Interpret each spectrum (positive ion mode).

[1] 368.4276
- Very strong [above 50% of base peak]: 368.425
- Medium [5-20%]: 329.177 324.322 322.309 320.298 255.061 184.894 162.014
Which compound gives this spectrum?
Best ion formula, uncertain: C25H54N+. A better scan would help confirm this. Observed at 8.4 min.

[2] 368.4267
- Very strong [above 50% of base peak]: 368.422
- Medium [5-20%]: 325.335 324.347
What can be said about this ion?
Best ion formula, uncertain: C25H54N+. A better scan would help confirm this. Observed at 8.4 min.

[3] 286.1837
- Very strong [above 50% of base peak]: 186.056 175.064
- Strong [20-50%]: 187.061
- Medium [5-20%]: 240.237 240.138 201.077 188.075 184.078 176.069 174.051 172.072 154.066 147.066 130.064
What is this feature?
Reads as calcium adduct ion (CaC15H29NNa+). Observed at 8.4 min.

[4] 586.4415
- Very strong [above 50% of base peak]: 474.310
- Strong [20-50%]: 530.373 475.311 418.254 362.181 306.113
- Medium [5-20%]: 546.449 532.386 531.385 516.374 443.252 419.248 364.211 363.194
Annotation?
C36H61NO3P+; most likely C36H60NO3P as [M+H]+. No structure assigned. Class: Benzene and substituted derivatives. Observed at 8.1 min.
Structure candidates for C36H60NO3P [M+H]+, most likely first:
  CCCCN(CCCC)P(=O)(Oc1ccc(C(C)(C)C)cc1C(C)(C)C)Oc1ccc(C(C)(C)C)cc1C(C)(C)C (in silico): 0.11
  CC(C)(C)c1cc(C(C)(C)C)c(OP(N)(=O)Oc2c(C(C)(C)C)cc(C(C)(C)C)cc2C(C)(C)C)c(C(C)(C)C)c1 (in silico): 0.03
  something else: 0.86
Assigned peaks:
  418.254 = C24H37NO3P+
  474.310 = C28H45NO3P+
  530.373 = C32H53NO3P+
  532.386 = C32H55NO3P+

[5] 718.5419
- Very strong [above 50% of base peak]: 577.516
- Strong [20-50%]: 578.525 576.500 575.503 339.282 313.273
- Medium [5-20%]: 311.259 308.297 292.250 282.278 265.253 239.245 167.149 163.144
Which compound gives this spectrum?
C39H77NO8P+; most likely C39H76NO8P as [M+H]+. No structure assigned. Observed at 8.6 min.
Assigned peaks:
  265.253 = C18H33O+
  282.278 = C18H36NO+
  292.250 = C15H34NO4+
  308.297 = C20H38NO+
  311.259 = C19H35O3+
  313.273 = C19H37O3+
  575.503 = C37H67O4+
  576.500 = C36H66NO4+
  577.516 = C37H69O4+
  578.525 = C33H73NO4P+

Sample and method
Organism or sample type: Pseudomonas aeruginosa
MS platform: microTOF LC
Sample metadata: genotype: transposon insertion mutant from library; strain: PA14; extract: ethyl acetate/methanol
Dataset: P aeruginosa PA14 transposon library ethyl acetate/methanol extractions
